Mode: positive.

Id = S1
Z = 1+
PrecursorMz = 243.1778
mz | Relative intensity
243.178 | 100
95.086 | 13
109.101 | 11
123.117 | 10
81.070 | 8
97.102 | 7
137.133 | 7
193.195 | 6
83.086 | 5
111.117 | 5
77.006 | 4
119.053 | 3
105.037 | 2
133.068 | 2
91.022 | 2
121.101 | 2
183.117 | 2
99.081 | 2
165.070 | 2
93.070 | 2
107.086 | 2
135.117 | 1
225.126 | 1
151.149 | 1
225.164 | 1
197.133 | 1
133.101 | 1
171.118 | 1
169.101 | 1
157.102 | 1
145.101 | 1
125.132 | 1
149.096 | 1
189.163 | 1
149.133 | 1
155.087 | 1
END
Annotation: Ion C14H27OS+, likely [M+H]+ of C14H26OS; structure open. Estimated probability 0.77. Retention time: 9.8 min.
Peak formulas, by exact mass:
m/z 243.178 precursor
m/z 193.195 C14H25+ (H2OS lost)
m/z 189.163 C14H21+ (H6OS lost)
m/z 151.149 C11H19+ (C3H8OS lost)
m/z 149.133 C11H17+ (C3H10OS lost)
m/z 137.133 C10H17+
m/z 135.117 C10H15+
m/z 133.101 C10H13+
m/z 133.068 C6H13OS+
m/z 125.132 C9H17+
m/z 123.117 C9H15+
m/z 121.101 C9H13+
m/z 119.053 C5H11OS+
m/z 111.117 C8H15+
m/z 109.101 C8H13+
m/z 107.086 C8H11+
m/z 105.037 C4H9OS+
m/z 99.081 C6H11O+
m/z 97.102 C7H13+
m/z 95.086 C7H11+
m/z 93.070 C7H9+
m/z 91.022 C3H7OS+
m/z 83.086 C6H11+
m/z 81.070 C6H9+
m/z 77.006 C2H5OS+

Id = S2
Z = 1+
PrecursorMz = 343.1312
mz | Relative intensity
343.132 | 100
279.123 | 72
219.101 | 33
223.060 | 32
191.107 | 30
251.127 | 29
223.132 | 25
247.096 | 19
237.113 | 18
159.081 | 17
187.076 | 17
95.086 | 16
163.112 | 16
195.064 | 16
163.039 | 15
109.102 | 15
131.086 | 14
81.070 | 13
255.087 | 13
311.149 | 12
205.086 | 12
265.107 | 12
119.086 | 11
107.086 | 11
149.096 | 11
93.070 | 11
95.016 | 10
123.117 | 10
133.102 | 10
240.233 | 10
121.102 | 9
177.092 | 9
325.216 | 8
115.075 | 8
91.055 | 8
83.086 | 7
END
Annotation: Reads as calcium adduct ion (CaC11H28N2O5Cl+). Estimated probability 0.53. Retention time: 9.9 min.

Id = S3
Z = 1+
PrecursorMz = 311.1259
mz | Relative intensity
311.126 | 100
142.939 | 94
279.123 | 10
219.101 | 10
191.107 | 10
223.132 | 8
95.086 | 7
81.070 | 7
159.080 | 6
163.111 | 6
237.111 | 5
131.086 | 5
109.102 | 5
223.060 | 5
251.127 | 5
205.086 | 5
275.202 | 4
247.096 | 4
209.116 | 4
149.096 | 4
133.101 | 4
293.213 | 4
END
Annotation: Small ions: 163.111 C11H15O+, 159.080 C11H11O+, 131.086 C10H11+, 109.102 C8H13+, 95.086 C7H11+. Retention time: 9.9 min.

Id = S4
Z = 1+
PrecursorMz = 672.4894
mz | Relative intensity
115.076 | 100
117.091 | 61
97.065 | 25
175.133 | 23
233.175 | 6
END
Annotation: Ion C33H70NO12+, likely [M+NH4]+ of C33H66O12; structure open. Estimated probability 0.85. Retention time: 9.8 min.
Ranked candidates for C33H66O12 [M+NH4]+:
CC(O)COC(C)COC(C)COC(C)COC(C)COC(C)COC(C)COC(C)COC(C)COC(C)COCC1CO1 (in silico) 13%
none of these 87%
Peak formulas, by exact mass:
m/z 233.175 C12H25O4+
m/z 175.133 C9H19O3+
m/z 117.091 C6H13O2+
m/z 115.076 C6H11O2+
m/z 97.065 C6H9O+

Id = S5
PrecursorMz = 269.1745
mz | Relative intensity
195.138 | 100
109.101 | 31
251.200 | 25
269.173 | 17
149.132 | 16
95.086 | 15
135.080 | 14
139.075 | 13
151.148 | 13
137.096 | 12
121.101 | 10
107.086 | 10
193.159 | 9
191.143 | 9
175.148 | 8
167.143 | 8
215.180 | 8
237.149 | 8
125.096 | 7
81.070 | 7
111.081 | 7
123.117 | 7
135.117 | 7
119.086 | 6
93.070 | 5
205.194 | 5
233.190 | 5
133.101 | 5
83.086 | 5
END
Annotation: Ion C15H25O4+, likely [M+H]+ of C15H24O4; structure open. Estimated probability 0.90. Retention time: 9.8 min.
Peak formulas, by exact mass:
m/z 269.173 precursor
m/z 237.149 C14H21O3+ (CH4O lost)
m/z 195.138 C12H19O2+ (C3H6O2 lost)
m/z 193.159 C13H21O+ (C2H4O3 lost)
m/z 191.143 C13H19O+ (C2H6O3 lost)
m/z 175.148 C13H19+ (C2H6O4 lost)
m/z 167.143 C11H19O+
m/z 151.148 C11H19+
m/z 149.132 C11H17+
m/z 139.075 C8H11O2+
m/z 137.096 C9H13O+
m/z 135.117 C10H15+
m/z 135.080 C9H11O+
m/z 133.101 C10H13+
m/z 125.096 C8H13O+
m/z 123.117 C9H15+
m/z 121.101 C9H13+
m/z 119.086 C9H11+
m/z 111.081 C7H11O+
m/z 109.101 C8H13+
m/z 107.086 C8H11+
m/z 95.086 C7H11+
m/z 93.070 C7H9+
m/z 83.086 C6H11+
m/z 81.070 C6H9+

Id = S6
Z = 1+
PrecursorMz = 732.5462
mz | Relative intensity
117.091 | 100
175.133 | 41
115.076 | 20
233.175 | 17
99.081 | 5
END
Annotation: Likely PPG (12), CC(O)COC(C)COC(C)COC(C)COC(C)COC(C)COC(C)COC(C)COC(C)COC(C)COC(C)COC(C)CO (C36H74O13, [M+NH4]+). Estimated probability 0.89. Retention time: 9.9 min.
Ranked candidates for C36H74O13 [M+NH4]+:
PPG (12), CC(O)COC(C)COC(C)COC(C)COC(C)COC(C)COC(C)COC(C)COC(C)COC(C)COC(C)COC(C)CO 89%
none of these 11%
Peak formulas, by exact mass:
m/z 233.175 C12H25O4+
m/z 175.133 C9H19O3+
m/z 117.091 C6H13O2+
m/z 115.076 C6H11O2+
m/z 99.081 C6H11O+

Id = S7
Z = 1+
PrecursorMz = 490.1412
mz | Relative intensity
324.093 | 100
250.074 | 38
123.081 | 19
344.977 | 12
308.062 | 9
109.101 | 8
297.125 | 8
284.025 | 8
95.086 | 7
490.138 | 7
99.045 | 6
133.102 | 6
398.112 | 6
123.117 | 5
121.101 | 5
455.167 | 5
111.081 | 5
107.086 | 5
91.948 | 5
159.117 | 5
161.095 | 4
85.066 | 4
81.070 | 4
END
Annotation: Small ions: 133.102 C10H13+, 123.081 C8H11O+, 109.101 C8H13+, 95.086 C7H11+. Retention time: 9.9 min.

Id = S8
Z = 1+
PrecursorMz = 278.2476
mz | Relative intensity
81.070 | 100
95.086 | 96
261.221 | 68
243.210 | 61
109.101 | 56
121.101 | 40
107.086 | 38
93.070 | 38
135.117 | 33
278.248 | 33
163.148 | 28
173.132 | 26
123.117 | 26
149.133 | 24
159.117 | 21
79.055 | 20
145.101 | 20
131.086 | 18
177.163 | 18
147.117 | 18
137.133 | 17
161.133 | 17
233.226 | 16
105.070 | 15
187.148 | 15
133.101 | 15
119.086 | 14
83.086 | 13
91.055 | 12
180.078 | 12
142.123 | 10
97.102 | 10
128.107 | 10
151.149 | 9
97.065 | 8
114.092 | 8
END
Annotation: Probably FA 18:3 amide, C18H31NO, as [M+H]+. Estimated probability 0.78. Retention time: 9.9 min.
Peak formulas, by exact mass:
m/z 278.248 precursor
m/z 261.221 C18H29O+ (NH3 lost)
m/z 243.210 C18H27+ (H2O + NH3 lost)
m/z 233.226 C17H29+ (CH3NO lost)
m/z 177.163 C13H21+
m/z 163.148 C12H19+
m/z 161.133 C12H17+
m/z 151.149 C11H19+
m/z 149.133 C11H17+
m/z 147.117 C11H15+
m/z 145.101 C11H13+
m/z 142.123 C8H16NO+
m/z 137.133 C10H17+
m/z 135.117 C10H15+
m/z 133.101 C10H13+
m/z 131.086 C10H11+
m/z 128.107 C7H14NO+
m/z 123.117 C9H15+
m/z 121.101 C9H13+
m/z 119.086 C9H11+
m/z 114.092 C6H12NO+
m/z 109.101 C8H13+
m/z 107.086 C8H11+
m/z 105.070 C8H9+
m/z 97.102 C7H13+
m/z 97.065 C6H9O+
m/z 95.086 C7H11+
m/z 93.070 C7H9+
m/z 91.055 C7H7+
m/z 83.086 C6H11+
m/z 81.070 C6H9+
m/z 79.055 C6H7+

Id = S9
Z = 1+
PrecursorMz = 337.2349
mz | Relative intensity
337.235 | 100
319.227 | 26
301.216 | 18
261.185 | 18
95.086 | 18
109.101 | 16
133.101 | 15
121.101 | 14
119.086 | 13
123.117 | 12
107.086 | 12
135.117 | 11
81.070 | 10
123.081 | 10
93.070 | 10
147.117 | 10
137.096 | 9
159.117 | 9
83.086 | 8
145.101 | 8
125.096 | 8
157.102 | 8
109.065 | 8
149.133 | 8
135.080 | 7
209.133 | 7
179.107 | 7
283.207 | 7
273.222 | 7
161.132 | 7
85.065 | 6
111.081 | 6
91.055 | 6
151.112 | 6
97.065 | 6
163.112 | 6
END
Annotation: Best ion formula, uncertain: C18H34NaO4+. This ion alone may not settle the call. Estimated probability 0.89. Retention time: 9.9 min.
Peak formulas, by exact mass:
m/z 337.235 precursor
m/z 179.107 C11H15O2+
m/z 163.112 C11H15O+
m/z 161.132 C12H17+
m/z 159.117 C12H15+
m/z 157.102 C12H13+
m/z 151.112 C10H15O+
m/z 149.133 C11H17+
m/z 147.117 C11H15+
m/z 145.101 C11H13+
m/z 137.096 C9H13O+
m/z 135.117 C10H15+
m/z 135.080 C9H11O+
m/z 133.101 C10H13+
m/z 125.096 C8H13O+
m/z 123.117 C9H15+
m/z 123.081 C8H11O+
m/z 121.101 C9H13+
m/z 119.086 C9H11+
m/z 111.081 C7H11O+
m/z 109.101 C8H13+
m/z 109.065 C7H9O+
m/z 107.086 C8H11+
m/z 97.065 C6H9O+
m/z 95.086 C7H11+
m/z 93.070 C7H9+
m/z 91.055 C7H7+
m/z 85.065 C5H9O+
m/z 83.086 C6H11+
m/z 81.070 C6H9+

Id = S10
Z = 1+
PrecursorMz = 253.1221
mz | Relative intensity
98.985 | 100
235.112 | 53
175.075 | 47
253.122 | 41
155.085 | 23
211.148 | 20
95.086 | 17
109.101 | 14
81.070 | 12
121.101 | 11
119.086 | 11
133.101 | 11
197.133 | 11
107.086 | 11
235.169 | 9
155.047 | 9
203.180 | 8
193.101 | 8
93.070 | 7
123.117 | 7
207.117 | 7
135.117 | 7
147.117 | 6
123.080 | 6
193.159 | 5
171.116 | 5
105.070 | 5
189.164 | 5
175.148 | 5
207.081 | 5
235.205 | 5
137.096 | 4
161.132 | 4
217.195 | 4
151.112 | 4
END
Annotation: Ion C17H17O2+, likely [M+H]+ of C17H16O2; structure open. Estimated probability 0.83. Retention time: 9.8 min.
Peak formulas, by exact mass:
m/z 253.122 precursor
m/z 235.112 C17H15O+ (H2O lost)
m/z 207.117 C16H15+ (CH2O2 lost)
m/z 207.081 C15H11O+ (C2H6O lost)
m/z 197.133 C15H17+ (C2O2 lost)
m/z 193.101 C15H13+ (C2H4O2 lost)
m/z 175.075 C11H11O2+ (C6H6 lost)
m/z 171.116 C13H15+ (C4H2O2 lost)
m/z 155.085 C12H11+ (C5H6O2 lost)
m/z 137.096 C9H13O+
m/z 133.101 C10H13+
m/z 123.080 C8H11O+
m/z 121.101 C9H13+
m/z 119.086 C9H11+
m/z 107.086 C8H11+
m/z 105.070 C8H9+
m/z 95.086 C7H11+
m/z 93.070 C7H9+
m/z 81.070 C6H9+

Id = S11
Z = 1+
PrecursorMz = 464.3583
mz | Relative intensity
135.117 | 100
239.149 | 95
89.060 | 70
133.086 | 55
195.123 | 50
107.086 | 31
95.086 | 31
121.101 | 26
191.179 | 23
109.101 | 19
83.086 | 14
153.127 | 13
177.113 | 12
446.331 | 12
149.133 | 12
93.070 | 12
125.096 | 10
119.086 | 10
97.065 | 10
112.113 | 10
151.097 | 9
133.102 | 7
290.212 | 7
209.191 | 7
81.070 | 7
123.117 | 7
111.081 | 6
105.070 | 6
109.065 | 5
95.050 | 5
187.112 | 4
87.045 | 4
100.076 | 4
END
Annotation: Ion C24H50NO7+, likely [M+NH4]+ of C24H46O7; structure open. A better scan would help confirm this. Estimated probability 0.80. Retention time: 9.7 min.
Peak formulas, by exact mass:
m/z 239.149 C10H23O6+
m/z 209.191 C14H25O+
m/z 195.123 C8H19O5+
m/z 191.179 C14H23+
m/z 187.112 C13H15O+
m/z 153.127 C10H17O+
m/z 151.097 C6H15O4+
m/z 149.133 C11H17+
m/z 135.117 C10H15+
m/z 133.102 C10H13+
m/z 125.096 C8H13O+
m/z 123.117 C9H15+
m/z 121.101 C9H13+
m/z 119.086 C9H11+
m/z 111.081 C7H11O+
m/z 109.101 C8H13+
m/z 109.065 C7H9O+
m/z 107.086 C8H11+
m/z 105.070 C8H9+
m/z 97.065 C6H9O+
m/z 95.086 C7H11+
m/z 95.050 C6H7O+
m/z 93.070 C7H9+
m/z 87.045 C4H7O2+
m/z 83.086 C6H11+
m/z 81.070 C6H9+

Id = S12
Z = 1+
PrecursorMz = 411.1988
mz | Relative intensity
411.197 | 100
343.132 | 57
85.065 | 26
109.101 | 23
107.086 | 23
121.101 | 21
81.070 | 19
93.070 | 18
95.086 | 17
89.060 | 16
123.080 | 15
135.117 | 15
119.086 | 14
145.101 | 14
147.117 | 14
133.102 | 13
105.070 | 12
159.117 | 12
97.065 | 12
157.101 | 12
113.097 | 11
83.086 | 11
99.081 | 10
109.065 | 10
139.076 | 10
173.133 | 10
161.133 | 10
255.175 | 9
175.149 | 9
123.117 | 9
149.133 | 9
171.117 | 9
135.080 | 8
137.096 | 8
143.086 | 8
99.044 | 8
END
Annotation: Ion C19H32NaO8+, likely [M+Na]+ of C19H32O8; structure open. This ion alone may not settle the call. Estimated probability 0.81. Retention time: 9.8 min.
Peak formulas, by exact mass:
m/z 411.197 precursor
m/z 255.175 C18H23O+
m/z 175.149 C13H19+
m/z 173.133 C13H17+
m/z 171.117 C13H15+
m/z 161.133 C12H17+
m/z 159.117 C12H15+
m/z 157.101 C12H13+
m/z 149.133 C11H17+
m/z 147.117 C11H15+
m/z 145.101 C11H13+
m/z 143.086 C11H11+
m/z 139.076 C8H11O2+
m/z 137.096 C9H13O+
m/z 135.117 C10H15+
m/z 135.080 C9H11O+
m/z 133.102 C10H13+
m/z 123.117 C9H15+
m/z 123.080 C8H11O+
m/z 121.101 C9H13+
m/z 119.086 C9H11+
m/z 113.097 C7H13O+
m/z 109.101 C8H13+
m/z 109.065 C7H9O+
m/z 107.086 C8H11+
m/z 105.070 C8H9+
m/z 99.081 C6H11O+
m/z 99.044 C5H7O2+
m/z 97.065 C6H9O+
m/z 95.086 C7H11+
m/z 93.070 C7H9+
m/z 89.060 C4H9O2+
m/z 85.065 C5H9O+
m/z 83.086 C6H11+
m/z 81.070 C6H9+

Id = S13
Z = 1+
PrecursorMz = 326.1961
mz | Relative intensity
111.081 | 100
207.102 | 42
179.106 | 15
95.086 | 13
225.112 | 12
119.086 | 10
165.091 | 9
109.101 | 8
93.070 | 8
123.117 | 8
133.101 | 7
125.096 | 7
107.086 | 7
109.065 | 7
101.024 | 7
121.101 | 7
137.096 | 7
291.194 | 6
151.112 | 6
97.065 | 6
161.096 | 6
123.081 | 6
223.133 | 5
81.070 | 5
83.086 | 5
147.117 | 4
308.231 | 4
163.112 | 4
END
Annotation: Ion C17H28NO5+, likely [M+NH4]+ of C17H24O5; structure open. Estimated probability 0.78. Retention time: 9.8 min.
Peak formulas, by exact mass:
m/z 225.112 C12H17O4+
m/z 223.133 C13H19O3+
m/z 207.102 C12H15O3+
m/z 179.106 C11H15O2+
m/z 165.091 C10H13O2+
m/z 163.112 C11H15O+
m/z 161.096 C11H13O+
m/z 151.112 C10H15O+
m/z 147.117 C11H15+
m/z 137.096 C9H13O+
m/z 133.101 C10H13+
m/z 125.096 C8H13O+
m/z 123.117 C9H15+
m/z 123.081 C8H11O+
m/z 121.101 C9H13+
m/z 119.086 C9H11+
m/z 111.081 C7H11O+
m/z 109.101 C8H13+
m/z 109.065 C7H9O+
m/z 107.086 C8H11+
m/z 101.024 C4H5O3+
m/z 97.065 C6H9O+
m/z 95.086 C7H11+
m/z 93.070 C7H9+
m/z 83.086 C6H11+
m/z 81.070 C6H9+

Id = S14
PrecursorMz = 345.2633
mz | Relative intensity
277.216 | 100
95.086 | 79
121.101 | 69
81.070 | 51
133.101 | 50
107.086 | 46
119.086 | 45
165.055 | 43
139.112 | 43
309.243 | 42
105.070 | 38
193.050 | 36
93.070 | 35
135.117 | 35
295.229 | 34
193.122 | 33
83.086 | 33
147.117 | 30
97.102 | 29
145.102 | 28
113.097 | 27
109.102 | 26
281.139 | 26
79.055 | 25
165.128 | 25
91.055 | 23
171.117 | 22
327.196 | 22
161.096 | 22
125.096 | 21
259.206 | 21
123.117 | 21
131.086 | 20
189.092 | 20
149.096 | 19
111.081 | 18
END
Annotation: A weak lead: FA 18:1;O3 methyl ester, C19H36O5, [M+H]+. Estimated probability 0.51. Retention time: 9.9 min.
Peak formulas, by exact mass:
m/z 309.243 C19H33O3+ (2 H2O lost)
m/z 277.216 C18H29O2+ (CH8O3 lost)
m/z 259.206 C18H27O+ (CH10O4 lost)
m/z 171.117 C13H15+
m/z 165.128 C11H17O+
m/z 161.096 C11H13O+
m/z 149.096 C10H13O+
m/z 147.117 C11H15+
m/z 145.102 C11H13+
m/z 139.112 C9H15O+
m/z 135.117 C10H15+
m/z 133.101 C10H13+
m/z 131.086 C10H11+
m/z 125.096 C8H13O+
m/z 123.117 C9H15+
m/z 121.101 C9H13+
m/z 119.086 C9H11+
m/z 113.097 C7H13O+
m/z 111.081 C7H11O+
m/z 109.102 C8H13+
m/z 107.086 C8H11+
m/z 105.070 C8H9+
m/z 97.102 C7H13+
m/z 95.086 C7H11+
m/z 93.070 C7H9+
m/z 91.055 C7H7+
m/z 83.086 C6H11+
m/z 81.070 C6H9+
m/z 79.055 C6H7+

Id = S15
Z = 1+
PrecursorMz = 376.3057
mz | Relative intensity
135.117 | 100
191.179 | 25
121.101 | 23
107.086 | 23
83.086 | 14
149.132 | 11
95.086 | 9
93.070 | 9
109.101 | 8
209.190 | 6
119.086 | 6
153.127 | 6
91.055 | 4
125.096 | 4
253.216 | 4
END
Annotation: Ion C20H42NO5+, likely [M+NH4]+ of C20H38O5; structure open. Estimated probability 0.87. Retention time: 9.7 min.
Peak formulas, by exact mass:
m/z 191.179 C14H23+
m/z 153.127 C10H17O+
m/z 149.132 C11H17+
m/z 135.117 C10H15+
m/z 125.096 C8H13O+
m/z 121.101 C9H13+
m/z 119.086 C9H11+
m/z 109.101 C8H13+
m/z 107.086 C8H11+
m/z 95.086 C7H11+
m/z 93.070 C7H9+
m/z 91.055 C7H7+
m/z 83.086 C6H11+

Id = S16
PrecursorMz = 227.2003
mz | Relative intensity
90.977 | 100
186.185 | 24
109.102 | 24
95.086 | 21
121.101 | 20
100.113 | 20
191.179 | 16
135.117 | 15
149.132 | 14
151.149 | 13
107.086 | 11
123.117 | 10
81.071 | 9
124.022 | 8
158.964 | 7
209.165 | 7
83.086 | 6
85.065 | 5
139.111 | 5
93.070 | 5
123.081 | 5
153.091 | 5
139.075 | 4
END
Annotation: Ion C14H27O2+, likely [M+H]+ of C14H26O2; structure open. Retention time: 9.7 min.

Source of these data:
Source given for the study: environmental samples
MS platform: Q Exactive
Sample metadata: method: C18 reverse phase, Q Exactive; extract: solid phase extraction (PPL), methanol elution; material: seawater dissolved organic matter; depth (m): 10; setting: reef
Study: DOM samples from Aruba 2019
Accession: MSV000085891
